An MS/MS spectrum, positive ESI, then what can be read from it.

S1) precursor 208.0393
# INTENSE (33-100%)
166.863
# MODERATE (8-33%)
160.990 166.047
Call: Likely inorganic or metal-containing ion. A better scan would help confirm this. (p = 0.75). Retention time: 34.9 min.

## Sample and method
Species: Thalassiosira pseudonana
Instrument: Thermo Scientific LTQ FT Ultra
Run details: extract: 90:10 water:acetonitrile; method: reverse phase LC, LTQ FT Ultra, ESI positive
Data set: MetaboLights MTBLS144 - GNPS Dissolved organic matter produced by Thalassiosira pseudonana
